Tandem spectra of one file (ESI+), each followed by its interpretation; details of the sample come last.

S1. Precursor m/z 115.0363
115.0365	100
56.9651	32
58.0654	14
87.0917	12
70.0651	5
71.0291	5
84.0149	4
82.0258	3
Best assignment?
Unassigned. RT 0.6 min.

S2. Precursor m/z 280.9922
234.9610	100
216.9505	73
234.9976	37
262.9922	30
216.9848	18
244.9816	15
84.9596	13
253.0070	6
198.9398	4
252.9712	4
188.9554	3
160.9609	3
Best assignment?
Reads as inorganic or metal-containing ion. RT 0.6 min.

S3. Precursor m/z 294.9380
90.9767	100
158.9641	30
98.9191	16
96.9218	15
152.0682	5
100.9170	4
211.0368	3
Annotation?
Reads as inorganic or metal-containing ion. RT 0.6 min.

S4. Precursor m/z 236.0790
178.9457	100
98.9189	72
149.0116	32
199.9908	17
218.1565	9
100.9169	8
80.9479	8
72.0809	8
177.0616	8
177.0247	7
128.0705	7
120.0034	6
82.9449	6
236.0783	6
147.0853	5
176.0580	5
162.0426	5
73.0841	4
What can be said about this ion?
Small ions: 128.0705 C6H10NO2+, 72.0809 C4H10N+. RT 0.6 min.

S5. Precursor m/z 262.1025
130.0498	100	C5H8NO3+
147.0763	61	C5H11N2O3+
133.0606	50	C4H9N2O3+
147.1126	32	C6H15N2O2+
199.1075	30
84.0807	29	C5H10N+
129.0657	27	C5H9N2O2+
84.0443	27	C4H6NO+
70.0288	25	C3H4NO+
217.0816	17	C8H13N2O5+ (loss of CH3NO)
102.0548	13	C4H8NO2+
182.0447	13	C8H8NO4+ (loss of CH8N2O2)
130.0862	12	C6H12NO2+
101.0708	11	C4H9N2O+
262.1024	10	C9H16N3O6+ precursor
199.0712	10	C8H11N2O4+ (loss of CH5NO2)
228.0500	10
245.0761	9	C9H13N2O6+ (loss of NH3)
Annotation?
[M+H]+ of C9H15N3O6; a weak lead is NC(=O)CCC(NC(=O)CC(N)C(=O)O)C(=O)O or something close to it. RT 0.7 min.
Possible structures for C9H15N3O6 [M+H]+ (probability): NC(=O)CCC(NC(=O)CC(N)C(=O)O)C(=O)O (27%); aspartylglutamine, NC(=O)CCC(NC(=O)C(N)CC(=O)O)C(=O)O (12%); gamma-Glutamylasparagine, NC(=O)CC(NC(=O)CCC(N)C(=O)O)C(=O)O (6%); something else (55%)

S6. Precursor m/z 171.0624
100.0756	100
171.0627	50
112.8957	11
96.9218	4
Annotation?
Best ion formula, uncertain: C6H12NaO4+. This scan alone may not settle the call. RT 0.6 min.

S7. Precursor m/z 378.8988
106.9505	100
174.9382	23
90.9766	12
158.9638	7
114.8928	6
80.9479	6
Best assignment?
Reads as inorganic or metal-containing ion. RT 0.6 min.

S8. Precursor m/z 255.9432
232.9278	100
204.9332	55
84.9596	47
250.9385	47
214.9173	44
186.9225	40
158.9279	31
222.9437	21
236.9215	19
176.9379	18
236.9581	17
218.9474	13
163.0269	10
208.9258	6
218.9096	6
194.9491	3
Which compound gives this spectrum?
Reads as inorganic or metal-containing ion. RT 0.5 min.

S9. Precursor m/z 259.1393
213.1231	100
84.0807	48	C5H10N+
114.0662	31	C4H8N3O+
104.1069	31	C5H14NO+
144.0768	24	C5H10N3O2+
214.1269	23
130.0862	22	C6H12NO2+
228.9556	22
129.0656	21	C5H9N2O2+
202.9400	21
70.0652	18	C4H8N+
167.1178	16	C9H15N2O+ (loss of CH4N2O3)
84.0444	14	C4H6NO+
195.1126	13
146.0813	12	C6H12NO3+
116.0705	10
210.9449	10
212.1390	10
What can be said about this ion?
Likely formula C10H18N4O4 ([M+H]+, ion C10H19N4O4+). Class: Carboxylic acids and derivatives. RT 0.7 min.

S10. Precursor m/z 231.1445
118.0862	100	C5H12NO2+
127.0503	15	C5H7N2O2+
213.0001	14
70.0288	14	C3H4NO+
70.0650	6	C4H8N+
84.0806	6	C5H10N+
88.0391	6	C3H6NO2+
175.1184	5	C6H15N4O2+ (loss of C3H4O)
155.0450	5
185.0549	4
158.9790	4
84.0445	4
112.0344	4
119.1498	4
212.0121	4
105.1249	4
Identity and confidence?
Best ion formula, uncertain: C9H19N4O3+. The call may need more than this one scan. RT 0.7 min.

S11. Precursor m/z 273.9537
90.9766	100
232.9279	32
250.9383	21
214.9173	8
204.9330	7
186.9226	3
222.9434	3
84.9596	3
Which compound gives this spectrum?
Reads as inorganic or metal-containing ion. RT 0.6 min.

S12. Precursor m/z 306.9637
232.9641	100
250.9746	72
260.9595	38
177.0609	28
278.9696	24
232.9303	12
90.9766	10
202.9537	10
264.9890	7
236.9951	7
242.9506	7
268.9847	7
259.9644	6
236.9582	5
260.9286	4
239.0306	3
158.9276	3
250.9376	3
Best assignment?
Reads as inorganic or metal-containing ion. RT 0.6 min.

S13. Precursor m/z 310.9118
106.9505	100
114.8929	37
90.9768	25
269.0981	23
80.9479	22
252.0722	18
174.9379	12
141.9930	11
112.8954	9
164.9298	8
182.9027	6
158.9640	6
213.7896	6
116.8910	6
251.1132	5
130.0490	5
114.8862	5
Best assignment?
Reads as inorganic or metal-containing ion. RT 0.6 min.

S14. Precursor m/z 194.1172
194.1173	100	C11H16NO2+ precursor
135.0439	30	C8H7O2+ (loss of C3H9N)
58.0654	11	C3H8N+
164.9843	8
158.0269	6
72.0807	3	C4H10N+
105.0006	3
148.0223	2
146.0267	2
86.0963	2	C5H12N+
130.0318	2
84.0807	2	C5H10N+
131.0014	2
177.0212	2
162.0584	2
149.0601	2	C9H9O2+ (loss of C2H7N)
149.0122	1
165.9867	1
What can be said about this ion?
Likely formula C11H15NO2 ([M+H]+, ion C11H16NO2+). RT 0.7 min.
Possible structures for C11H15NO2 [M+H]+ (probability): Butyl 4-aminobenzoate, CCCCOC(=O)c1ccc(N)cc1 (7%); 1,3-Benzodioxolylbutanamine, CCC(N)Cc1ccc2c(c1)OCO2 (3%); something else (90%)

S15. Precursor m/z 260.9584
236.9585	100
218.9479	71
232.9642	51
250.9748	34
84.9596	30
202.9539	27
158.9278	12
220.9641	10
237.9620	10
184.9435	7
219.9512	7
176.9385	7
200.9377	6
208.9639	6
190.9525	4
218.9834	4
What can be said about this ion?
Reads as inorganic or metal-containing ion. RT 0.6 min.

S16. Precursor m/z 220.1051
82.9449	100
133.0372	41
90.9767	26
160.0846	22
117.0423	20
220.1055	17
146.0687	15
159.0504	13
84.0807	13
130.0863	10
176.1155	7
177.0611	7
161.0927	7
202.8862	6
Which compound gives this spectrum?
Best ion formula, uncertain: C9H15N3NaO2+. The call may need more than this one scan. RT 0.6 min.

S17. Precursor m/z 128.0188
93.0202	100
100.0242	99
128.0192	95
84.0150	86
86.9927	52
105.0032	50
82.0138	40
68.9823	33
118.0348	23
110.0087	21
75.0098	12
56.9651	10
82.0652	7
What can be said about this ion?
Reads as magnesium adduct ion (MgC3H6NO3+). RT 0.6 min.

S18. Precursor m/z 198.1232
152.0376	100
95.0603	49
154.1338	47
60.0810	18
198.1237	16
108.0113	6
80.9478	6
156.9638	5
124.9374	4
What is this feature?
Mass differences fit CO2 to 154.1338. Small ions: 154.1338 C8H16N3+, 95.0603 C5H7N2+, 60.0810 C3H10N+. RT 0.6 min.

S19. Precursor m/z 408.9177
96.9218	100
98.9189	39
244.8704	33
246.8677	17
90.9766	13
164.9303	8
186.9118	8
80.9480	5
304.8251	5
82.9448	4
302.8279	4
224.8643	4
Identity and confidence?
Reads as inorganic or metal-containing ion. RT 0.6 min.

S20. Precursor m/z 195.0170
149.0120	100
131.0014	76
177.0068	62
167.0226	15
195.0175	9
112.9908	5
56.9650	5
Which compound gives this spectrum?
Reads as metal adduct ion. RT 0.6 min.

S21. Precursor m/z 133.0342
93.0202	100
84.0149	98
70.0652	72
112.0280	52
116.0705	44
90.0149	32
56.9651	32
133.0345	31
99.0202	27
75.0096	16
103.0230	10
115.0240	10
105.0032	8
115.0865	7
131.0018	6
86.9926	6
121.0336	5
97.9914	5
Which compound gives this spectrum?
Reads as magnesium adduct ion (MgC3H9O4+). RT 0.6 min.

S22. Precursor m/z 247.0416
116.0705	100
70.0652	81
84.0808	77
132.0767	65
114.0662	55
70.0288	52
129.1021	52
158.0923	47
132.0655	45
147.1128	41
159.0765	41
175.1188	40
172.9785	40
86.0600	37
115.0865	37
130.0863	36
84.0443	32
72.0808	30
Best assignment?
No confident match or formula. RT 0.7 min.

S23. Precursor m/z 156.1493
85.0760	100	C4H9N2+ (loss of C4H9N)
110.0712	80
72.0808	73	C4H10N+ (loss of C4H8N2)
156.1495	68	C8H18N3+ precursor
124.9374	25
80.9479	5
95.0602	4
98.9190	3
Which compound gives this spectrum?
Best ion formula, uncertain: C8H18N3+. RT 0.6 min.

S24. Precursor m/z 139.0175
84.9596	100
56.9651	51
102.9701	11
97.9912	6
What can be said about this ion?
Reads as inorganic or metal-containing ion. RT 0.5 min.

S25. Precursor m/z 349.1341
159.0764	100	C6H11N2O3+
133.0607	88	C4H9N2O3+
173.0556	72	C6H9N2O4+
175.1189	72	C6H15N4O2+
74.0600	66	C3H8NO+
145.0607	59	C5H9N2O3+
130.0499	56	C5H8NO3+
106.0498	56	C3H8NO3+
84.0443	52	C4H6NO+
257.0762	50	C10H13N2O6+ (loss of C2H8N2O2)
60.0447	49	C2H6NO+
147.0763	49	C5H11N2O3+
163.0712	48	C5H11N2O4+
177.0869	48	C6H13N2O4+
84.0808	46	C5H10N+
187.0712	45	C7H11N2O4+
171.0763	43	C7H11N2O3+
199.0711	41	C8H11N2O4+
Identity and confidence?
Best ion formula, uncertain: C12H21N4O8+. RT 0.7 min.

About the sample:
Species: Ursus thibetanus
Instrument: Q Exactive
This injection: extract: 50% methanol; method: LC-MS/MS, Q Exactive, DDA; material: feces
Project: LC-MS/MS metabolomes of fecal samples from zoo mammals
Keywords: Feces
